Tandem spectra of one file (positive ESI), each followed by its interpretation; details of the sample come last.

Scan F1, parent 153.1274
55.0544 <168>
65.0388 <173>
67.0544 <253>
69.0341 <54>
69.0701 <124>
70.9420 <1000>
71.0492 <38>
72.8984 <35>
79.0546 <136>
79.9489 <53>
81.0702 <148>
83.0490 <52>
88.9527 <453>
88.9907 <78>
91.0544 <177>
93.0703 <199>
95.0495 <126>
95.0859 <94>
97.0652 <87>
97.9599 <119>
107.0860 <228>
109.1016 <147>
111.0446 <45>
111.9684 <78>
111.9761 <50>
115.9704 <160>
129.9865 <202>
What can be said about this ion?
C10H17O+; most likely C10H16O as [M+H]+. No structure assigned. Much of the strong signal is not assigned to this ion. Retention 173 s.

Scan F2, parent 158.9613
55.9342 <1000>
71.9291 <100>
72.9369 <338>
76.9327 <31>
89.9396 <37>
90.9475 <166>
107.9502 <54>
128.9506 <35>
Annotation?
Likely inorganic or metal-containing ion. Estimated probability 0.80. Retention 176 s.

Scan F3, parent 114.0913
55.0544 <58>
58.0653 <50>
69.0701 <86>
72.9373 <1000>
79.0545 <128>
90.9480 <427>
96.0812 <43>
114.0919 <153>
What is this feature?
Ion formula probably C6H12NO+. Much of the strong signal is not assigned to this ion. Retention 177 s.

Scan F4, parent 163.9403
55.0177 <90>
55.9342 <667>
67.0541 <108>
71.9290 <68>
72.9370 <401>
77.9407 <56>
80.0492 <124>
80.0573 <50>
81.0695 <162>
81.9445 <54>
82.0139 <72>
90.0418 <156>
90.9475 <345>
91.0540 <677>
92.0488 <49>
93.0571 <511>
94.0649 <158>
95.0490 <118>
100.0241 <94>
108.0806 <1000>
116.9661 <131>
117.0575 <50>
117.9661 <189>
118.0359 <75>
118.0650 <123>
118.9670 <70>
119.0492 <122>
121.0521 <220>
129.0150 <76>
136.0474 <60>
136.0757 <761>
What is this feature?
Reads as iron adduct ion (FeC2H4O5+). This scan alone may not settle the call. Estimated probability 0.85. Retention 172 s.

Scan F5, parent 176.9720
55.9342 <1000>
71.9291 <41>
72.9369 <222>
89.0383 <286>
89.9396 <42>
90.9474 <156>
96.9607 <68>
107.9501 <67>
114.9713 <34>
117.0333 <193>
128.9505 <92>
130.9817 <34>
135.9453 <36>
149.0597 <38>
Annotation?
Likely inorganic or metal-containing ion. Estimated probability 0.80. Retention 175 s.

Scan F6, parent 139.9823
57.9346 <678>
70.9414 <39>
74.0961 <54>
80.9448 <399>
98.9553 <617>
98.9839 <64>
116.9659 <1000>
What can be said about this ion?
Likely inorganic or metal-containing ion. Estimated probability 0.80. Retention 176 s.

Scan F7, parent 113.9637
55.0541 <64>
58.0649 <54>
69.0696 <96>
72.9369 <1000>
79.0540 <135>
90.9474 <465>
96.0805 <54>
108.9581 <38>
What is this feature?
Reads as iron adduct ion (FeC2H4NO+). Estimated probability 0.97. Retention 177 s.

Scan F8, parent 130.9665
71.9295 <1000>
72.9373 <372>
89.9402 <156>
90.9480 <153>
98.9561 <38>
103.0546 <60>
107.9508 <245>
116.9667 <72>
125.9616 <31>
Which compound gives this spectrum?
Likely inorganic or metal-containing ion. Estimated probability 0.80. Retention 176 s.

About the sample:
Organism: Piper
MS platform: Orbitrap ID-X
Preparation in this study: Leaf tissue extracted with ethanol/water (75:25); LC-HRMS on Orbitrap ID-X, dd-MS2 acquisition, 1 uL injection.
This injection: method: LC-HRMS Orbitrap ID-X, dd-MS2, 1 uL injection; extract: ethanol/water 75:25; material: leaf
Project: Piper Plants LC-HRMS Screening
